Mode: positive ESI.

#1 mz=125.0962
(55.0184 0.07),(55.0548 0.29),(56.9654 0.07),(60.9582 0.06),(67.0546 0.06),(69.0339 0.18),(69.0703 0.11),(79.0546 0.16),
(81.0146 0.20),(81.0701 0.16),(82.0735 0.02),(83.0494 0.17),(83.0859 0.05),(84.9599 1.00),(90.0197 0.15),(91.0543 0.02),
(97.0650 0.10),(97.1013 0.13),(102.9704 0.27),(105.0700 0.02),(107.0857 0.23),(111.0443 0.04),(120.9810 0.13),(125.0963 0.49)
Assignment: Ion formula probably C8H13O+. Possibly formed in the source. Retention 2.3 min.

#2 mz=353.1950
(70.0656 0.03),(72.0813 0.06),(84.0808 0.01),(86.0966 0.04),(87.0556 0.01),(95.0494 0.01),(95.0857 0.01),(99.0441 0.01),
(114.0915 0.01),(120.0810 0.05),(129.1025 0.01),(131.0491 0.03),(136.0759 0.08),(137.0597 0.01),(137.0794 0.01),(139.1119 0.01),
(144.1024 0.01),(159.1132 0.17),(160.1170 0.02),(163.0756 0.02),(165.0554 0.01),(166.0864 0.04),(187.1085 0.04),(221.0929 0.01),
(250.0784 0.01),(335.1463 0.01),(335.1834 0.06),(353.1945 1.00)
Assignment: Precursor loses H2O to 335.1834. Small ions: 159.1132 C7H15N2O2+, 144.1024 C7H14NO2+, 136.0759 C8H10NO+, 129.1025 C6H13N2O+, 120.0810 C8H10N+, 114.0915 C6H12NO+, 95.0857 C7H11+, 95.0494 C6H7O+, 87.0556 C3H7N2O+, 86.0966 C5H12N+, 84.0808 C5H10N+, 72.0813 C4H10N+, 70.0656 C4H8N+. Retention 2.1 min.

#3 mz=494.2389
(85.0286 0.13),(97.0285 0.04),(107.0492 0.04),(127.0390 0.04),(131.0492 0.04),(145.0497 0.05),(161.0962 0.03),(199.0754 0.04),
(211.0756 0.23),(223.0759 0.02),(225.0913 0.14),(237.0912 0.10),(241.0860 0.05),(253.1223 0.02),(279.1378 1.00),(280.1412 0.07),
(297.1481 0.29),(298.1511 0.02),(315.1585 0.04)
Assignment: Ion C25H36NO9+, likely [M+NH4]+ of C25H32O9; structure open. Some main peaks are unassigned, so the spectrum may be mixed. Retention 2.3 min.

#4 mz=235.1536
(55.0185 0.02),(55.0548 0.35) = C4H7+,(57.0341 0.04) = C3H5O+,(67.0547 0.09) = C5H7+,(69.0339 0.07) = C4H5O+,(69.0703 0.09) = C5H9+,(79.0546 0.19) = C6H7+,(81.0702 0.12) = C6H9+,
(83.0494 0.04),(83.0858 0.32) = C6H11+,(85.0649 0.02),(95.0494 0.03),(95.0856 0.04) = C7H11+,(97.1014 0.95) = C7H13+,(105.0700 0.03),(107.0857 0.32) = C8H11+,
(109.0649 0.03),(117.0548 0.04),(125.0963 1.00),(126.0993 0.03),(137.0964 0.02),(143.1069 0.29) = C8H15O2+ (C3H8O3 lost),(145.0648 0.02),(173.0605 0.03),
(175.1114 0.03),(217.1071 0.02),(217.1438 0.51) = C11H21O4+ (H2O lost),(231.0541 0.03)
Assignment: A weak lead: MG 8:0;O, C11H22O5, [M+H]+. Retention 2.3 min.

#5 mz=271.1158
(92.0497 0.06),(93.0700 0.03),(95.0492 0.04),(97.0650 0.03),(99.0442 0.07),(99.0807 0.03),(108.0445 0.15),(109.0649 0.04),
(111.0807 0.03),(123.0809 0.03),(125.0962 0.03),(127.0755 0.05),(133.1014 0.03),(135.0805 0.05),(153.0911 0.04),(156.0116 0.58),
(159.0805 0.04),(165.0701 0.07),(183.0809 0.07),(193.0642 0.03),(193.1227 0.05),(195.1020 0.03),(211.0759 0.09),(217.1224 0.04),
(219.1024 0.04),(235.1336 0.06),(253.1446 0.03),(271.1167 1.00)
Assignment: Composition C11H20NaO6+; not identified further. Another ion of the same compound would help confirm this. Retention 2.2 min.

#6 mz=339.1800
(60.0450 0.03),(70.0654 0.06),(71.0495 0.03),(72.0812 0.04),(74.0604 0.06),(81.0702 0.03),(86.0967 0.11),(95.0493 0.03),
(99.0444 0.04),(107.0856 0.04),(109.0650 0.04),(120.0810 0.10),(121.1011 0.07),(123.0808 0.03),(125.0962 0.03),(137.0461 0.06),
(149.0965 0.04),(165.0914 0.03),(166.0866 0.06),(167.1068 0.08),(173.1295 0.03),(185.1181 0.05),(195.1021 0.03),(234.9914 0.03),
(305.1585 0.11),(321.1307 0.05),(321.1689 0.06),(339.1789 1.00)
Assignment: Precursor loses H2O to 321.1689. Small ions: 149.0965 C10H13O+, 120.0810 C8H10N+, 109.0650 C7H9O+, 107.0856 C8H11+, 99.0444 C5H7O2+, 95.0493 C6H7O+, 86.0967 C5H12N+, 81.0702 C6H9+, 74.0604 C3H8NO+, 72.0812 C4H10N+, 71.0495 C4H7O+, 70.0654 C4H8N+, 60.0450 C2H6NO+. Retention 2.2 min.

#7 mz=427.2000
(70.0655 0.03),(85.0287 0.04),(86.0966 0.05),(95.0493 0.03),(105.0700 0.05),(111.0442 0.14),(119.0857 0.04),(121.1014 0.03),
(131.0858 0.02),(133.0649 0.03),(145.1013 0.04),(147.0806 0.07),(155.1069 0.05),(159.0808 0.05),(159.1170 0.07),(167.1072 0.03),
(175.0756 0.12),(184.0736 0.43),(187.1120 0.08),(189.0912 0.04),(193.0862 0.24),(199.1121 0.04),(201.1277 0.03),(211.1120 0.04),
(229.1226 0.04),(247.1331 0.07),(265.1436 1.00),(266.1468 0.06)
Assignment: Probably not a sample metabolite as such: calcium adduct ion, CaC18H33N3O6+. Retention 2.1 min.

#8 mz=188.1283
(55.0548 0.08) = C4H7+,(57.0341 0.03),(67.0547 0.07) = C5H7+,(69.0338 0.03),(69.0704 0.03),(79.0546 0.10) = C6H7+,(81.0701 0.08) = C6H9+,(83.0858 0.22) = C6H11+,
(93.0701 0.16) = C7H9+ (C2H9NO3 lost),(95.0858 0.04) = C7H11+ (C2H7NO3 lost),(97.0649 0.04) = C6H9O+ (C3H9NO2 lost),(97.1014 0.27) = C7H13+ (C2H5NO3 lost),(105.0701 0.03),(107.0857 0.42) = C8H11+ (CH7NO3 lost),(109.1013 0.05) = C8H13+ (CH5NO3 lost),(111.0806 0.08) = C7H11O+ (C2H7NO2 lost),
(123.0807 0.11),(124.1123 0.13) = C8H14N+ (CH2O2 + H2O lost),(125.0963 0.47),(135.0806 0.38) = C9H11O+ (2 H2O + NH3 lost),(141.0912 0.03),(142.1229 0.20) = C8H16NO+ (CH2O2 lost),(152.1072 0.08) = C9H14NO+ (2 H2O lost),(153.0913 0.33) = C9H13O2+ (H2O + NH3 lost),
(170.0607 0.05),(170.1179 1.00) = C9H16NO2+ (H2O lost),(171.1019 0.08) = C9H15O3+ (NH3 lost),(171.1203 0.05)
Assignment: Tentatively 9-amino-9-oxononanoic acid, NC(=O)CCCCCCCC(=O)O (C9H17NO3, [M+H]+). Retention 2.2 min.
Ranked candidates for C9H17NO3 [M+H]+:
  9-amino-9-oxononanoic acid, NC(=O)CCCCCCCC(=O)O: 52%
  8-amino-7-oxononanoic acid, CC(N)C(=O)CCCCCC(=O)O: 7%
  8-amino-2-methyl-8-oxooctanoic acid, CC(CCCCCC(N)=O)C(=O)O: 5%
  other: 36%

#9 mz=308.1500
(72.0811 0.10) = C4H10N+,(131.0493 0.08) = C9H7O+,(152.0568 0.03),(173.0599 0.02),(176.0469 0.03),(191.0705 1.00) = C11H11O3+,(192.0741 0.05),(210.1129 0.02),
(262.1436 0.04) = C15H20NO3+ (CH2O2 lost),(267.1568 0.03),(308.1492 0.45) = C16H22NO5+ precursor
Assignment: Ion formula probably C16H22NO5+. Retention 2.3 min.

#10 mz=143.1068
(55.0184 0.07) = C3H3O+ (C5H12O lost),(55.0548 0.80) = C4H7+ (C4H8O2 lost),(56.0582 0.02),(56.9653 0.08),(60.0449 0.02),(67.0546 0.09) = C5H7+ (C3H8O2 lost),(69.0339 0.08) = C4H5O+ (C4H10O lost),(69.0703 0.13) = C5H9+ (C3H6O2 lost),
(70.0129 0.14),(71.0495 0.09) = C4H7O+ (C4H8O lost),(79.0181 1.00),(79.0545 0.09) = C6H7+ (C2H8O2 lost),(81.0701 0.14) = C6H9+ (C2H6O2 lost),(83.0494 0.06) = C5H7O+ (C3H8O lost),(83.0857 0.52) = C6H11+ (C2H4O2 lost),(84.0891 0.02),
(84.9599 0.10),(85.0650 0.06) = C5H9O+ (C3H6O lost),(88.0233 0.51),(97.1013 0.89) = C7H13+ (CH2O2 lost),(98.1046 0.04),(102.9703 0.02),(107.0856 0.18) = C8H11+ (2 H2O lost),(120.0236 0.02),
(125.0962 0.33),(143.1068 0.05) = C8H15O2+ precursor
Assignment: Composition C8H15O2+; not identified further. Possibly formed in the source. Retention 2.3 min.

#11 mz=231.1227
(55.0184 0.03),(55.0548 0.17) = C4H7+,(57.0341 0.10) = C3H5O+,(67.0547 0.03),(69.0703 0.13) = C5H9+,(72.0811 0.11),(79.0545 0.04) = C6H7+,(83.0858 1.00) = C6H11+,
(86.0966 0.05),(93.0701 0.08) = C7H9+,(95.0857 0.06) = C7H11+,(107.0857 0.05) = C8H11+,(111.0806 0.57) = C7H11O+,(121.0651 0.05) = C8H9O+,(121.1013 0.13),(129.0912 0.12) = C7H13O2+,
(131.0858 0.04),(139.0755 0.09) = C8H11O2+ (C3H8O3 lost),(149.0964 0.08) = C10H13O+ (CH6O4 lost),(157.0863 0.29) = C8H13O3+ (C3H6O2 lost),(167.1070 0.10) = C10H15O2+ (CH2O2 + H2O lost),(169.0866 0.03),(175.0968 0.74) = C8H15O4+ (C3H4O lost),(176.1008 0.03),
(184.1698 0.07),(195.1018 0.05) = C11H15O3+ (2 H2O lost),(213.1124 0.45) = C11H17O4+ (H2O lost),(231.1228 0.44) = C11H19O5+ precursor
Assignment: Ion C11H19O5+, likely [M+H]+ of C11H18O5; structure open. Retention 2.2 min.
Ranked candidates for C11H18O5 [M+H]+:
  8-(oxiran-2-ylmethoxy)-8-oxooctanoic acid, O=C(O)CCCCCCC(=O)OCC1CO1: 28%
  other: 72%

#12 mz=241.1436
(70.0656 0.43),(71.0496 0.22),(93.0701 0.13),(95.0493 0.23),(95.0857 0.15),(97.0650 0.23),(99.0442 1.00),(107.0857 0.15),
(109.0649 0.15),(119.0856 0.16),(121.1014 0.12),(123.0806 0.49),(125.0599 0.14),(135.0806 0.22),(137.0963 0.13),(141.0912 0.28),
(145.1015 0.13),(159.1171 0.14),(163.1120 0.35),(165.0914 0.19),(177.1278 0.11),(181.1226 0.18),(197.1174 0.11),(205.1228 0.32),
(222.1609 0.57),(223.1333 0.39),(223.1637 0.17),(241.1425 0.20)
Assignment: Precursor loses H2O to 223.1333, 2 H2O to 205.1228, C2H4O2 to 181.1226, C6H10O4 to 95.0857. Small ions: 163.1120 C11H15O+, 141.0912 C8H13O2+, 137.0963 C9H13O+, 135.0806 C9H11O+, 125.0599 C7H9O2+, 119.0856 C9H11+, 109.0649 C7H9O+, 107.0857 C8H11+, 99.0442 C5H7O2+, 97.0650 C6H9O+, 95.0857 C7H11+, 95.0493 C6H7O+, 93.0701 C7H9+, 71.0496 C4H7O+, 70.0656 C4H8N+. Retention 2.3 min.

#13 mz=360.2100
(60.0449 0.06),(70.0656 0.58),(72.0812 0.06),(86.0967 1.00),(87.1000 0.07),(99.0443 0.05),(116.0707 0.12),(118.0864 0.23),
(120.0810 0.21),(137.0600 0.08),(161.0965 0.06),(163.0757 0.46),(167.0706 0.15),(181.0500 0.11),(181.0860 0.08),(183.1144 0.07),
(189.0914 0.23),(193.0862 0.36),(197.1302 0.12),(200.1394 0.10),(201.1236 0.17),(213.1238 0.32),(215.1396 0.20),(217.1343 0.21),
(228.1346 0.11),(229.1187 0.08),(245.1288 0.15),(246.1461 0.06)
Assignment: Small ions: 120.0810 C8H10N+, 118.0864 C5H12NO2+, 116.0707 C5H10NO2+, 99.0443 C5H7O2+, 86.0967 C5H12N+, 72.0812 C4H10N+, 70.0656 C4H8N+, 60.0449 C2H6NO+. Retention 2.2 min.

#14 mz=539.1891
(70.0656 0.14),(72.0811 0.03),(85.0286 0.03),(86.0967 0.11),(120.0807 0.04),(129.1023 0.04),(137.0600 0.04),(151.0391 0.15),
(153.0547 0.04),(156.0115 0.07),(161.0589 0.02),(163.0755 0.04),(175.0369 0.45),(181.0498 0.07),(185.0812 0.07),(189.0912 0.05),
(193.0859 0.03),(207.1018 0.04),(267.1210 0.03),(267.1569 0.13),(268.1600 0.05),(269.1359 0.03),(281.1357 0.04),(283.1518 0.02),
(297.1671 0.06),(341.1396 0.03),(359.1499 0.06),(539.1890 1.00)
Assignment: Small ions: 120.0807 C8H10N+, 86.0967 C5H12N+, 85.0286 C4H5O2+, 72.0811 C4H10N+, 70.0656 C4H8N+. Retention 2.2 min.

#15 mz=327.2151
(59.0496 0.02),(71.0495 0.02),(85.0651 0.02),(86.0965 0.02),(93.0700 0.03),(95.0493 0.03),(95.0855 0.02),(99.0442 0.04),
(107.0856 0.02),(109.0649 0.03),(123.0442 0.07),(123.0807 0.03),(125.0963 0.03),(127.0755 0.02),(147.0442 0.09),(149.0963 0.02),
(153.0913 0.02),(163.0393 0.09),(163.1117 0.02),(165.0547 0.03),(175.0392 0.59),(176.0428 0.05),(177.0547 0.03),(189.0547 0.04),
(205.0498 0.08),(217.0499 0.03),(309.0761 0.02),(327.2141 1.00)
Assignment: Small ions: 123.0442 C7H7O2+, 99.0442 C5H7O2+, 95.0493 C6H7O+. Retention 2.3 min.

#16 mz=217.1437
(55.0549 0.58) = C4H7+,(57.0341 0.26) = C3H5O+,(67.0547 0.15) = C5H7+,(69.0339 0.07) = C4H5O+,(69.0703 0.15) = C5H9+,(79.0546 0.36) = C6H7+,(81.0702 0.21) = C6H9+,(83.0492 0.06) = C5H7O+,
(83.0858 0.34) = C6H11+,(93.0701 0.07) = C7H9+,(95.0493 0.12) = C6H7O+,(95.0857 0.07) = C7H11+,(97.1014 1.00) = C7H13+,(99.0442 0.08) = C5H7O2+,(107.0857 0.40) = C8H11+,(125.0964 0.56),
(141.0550 0.13),(143.1070 0.07) = C8H15O2+ (C3H6O2 lost),(150.0281 0.15),(153.0912 0.11) = C9H13O2+ (C2H8O2 lost),(156.0116 0.12),(163.1121 0.07) = C11H15O+ (3 H2O lost),(181.1229 0.07) = C11H17O2+ (2 H2O lost),(182.0094 0.09),
(183.1019 0.21) = C10H15O3+ (CH6O lost),(189.9960 0.14),(199.1123 0.06),(217.1439 0.89) = C11H21O4+ precursor
Assignment: A weak lead: MG 8:0;O, C11H22O5, [M+H-H2O]+. Retention 2.1 min.

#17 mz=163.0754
(55.0548 0.02) = C4H7+,(56.9653 0.01),(57.0704 0.02),(73.0651 0.01),(80.9452 0.01),(81.0703 0.01) = C6H9+ (C4H2O2 lost),(89.0598 0.03),(91.0544 0.02) = C7H7+ (C3H4O2 lost),
(93.0700 0.02) = C7H9+ (C3H2O2 lost),(100.0241 0.01),(103.0543 0.05) = C8H7+ (C2H4O2 lost),(105.0700 0.02) = C8H9+ (C2H2O2 lost),(107.0493 0.01) = C7H7O+ (C3H4O lost),(107.0857 0.04) = C8H11+ (C2O2 lost),(115.0544 0.03) = C9H7+ (CH4O2 lost),(116.9663 0.05),
(117.0385 0.01),(117.0700 0.05) = C9H9+ (CH2O2 lost),(121.0650 0.03) = C8H9O+ (C2H2O lost),(121.1012 0.02),(131.0493 0.16) = C9H7O+ (CH4O lost),(135.0804 0.03) = C9H11O+ (CO lost),(139.9822 0.10),(140.0300 0.02),
(145.0649 0.22) = C10H9O+ (H2O lost),(145.1014 0.04),(151.0702 0.01),(163.0756 1.00) = C10H11O2+ precursor
Assignment: Ion C10H11O2+, likely [M+H]+ of C10H10O2; structure open. Retention 2.3 min.

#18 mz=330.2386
(55.0548 0.03),(70.0656 0.02),(72.0812 1.00) = C4H10N+,(86.0967 0.13) = C5H12N+,(132.1020 0.04),(136.0759 0.06) = C8H10NO+,(171.1496 0.74) = C9H19N2O+,(172.1529 0.02),
(185.1652 0.07) = C10H21N2O+,(199.1444 0.32) = C10H19N2O2+,(213.1601 0.03),(231.1710 0.06) = C11H23N2O3+ (C5H9NO lost)
Assignment: Ion C16H32N3O4+, likely [M+H]+ of C16H31N3O4; structure open. Retention 2.1 min.
Ranked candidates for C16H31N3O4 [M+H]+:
  Val-Val-Leu, CC(C)CC(NC(=O)C(NC(=O)C(N)C(C)C)C(C)C)C(=O)O: 29%
  Val-Val-Ile, CCC(C)C(NC(=O)C(NC(=O)C(N)C(C)C)C(C)C)C(=O)O: 18%
  other: 53%

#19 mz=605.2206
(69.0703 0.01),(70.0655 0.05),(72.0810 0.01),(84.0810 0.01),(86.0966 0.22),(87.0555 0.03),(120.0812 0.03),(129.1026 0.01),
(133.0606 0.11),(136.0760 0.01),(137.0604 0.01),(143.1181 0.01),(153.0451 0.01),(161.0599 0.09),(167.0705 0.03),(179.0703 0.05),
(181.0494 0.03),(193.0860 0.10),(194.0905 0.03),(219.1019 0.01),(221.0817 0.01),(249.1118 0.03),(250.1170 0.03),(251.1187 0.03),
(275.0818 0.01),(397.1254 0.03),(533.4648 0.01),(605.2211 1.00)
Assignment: Small ions: 137.0604 C8H9O2+, 120.0812 C8H10N+, 87.0555 C3H7N2O+, 86.0966 C5H12N+, 84.0810 C5H10N+, 72.0810 C4H10N+, 70.0655 C4H8N+, 69.0703 C5H9+. Tentative formulas, best first: C25H37N2O15+, score 0.17. Retention 2.3 min.

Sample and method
Organism: Homo sapiens
Mass spectrometer: Q Exactive
Study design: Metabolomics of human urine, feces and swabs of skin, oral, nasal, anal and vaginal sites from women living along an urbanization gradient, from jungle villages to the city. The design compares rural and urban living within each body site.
Method: C18 positive ESI, Q Exactive
Clinical group: healthy
Material: vagina
Extract: ethanol-water (9:1)
Project: Amerindians UrbanizationGradient
Keywords: feces, urine, skin, urban
MassIVE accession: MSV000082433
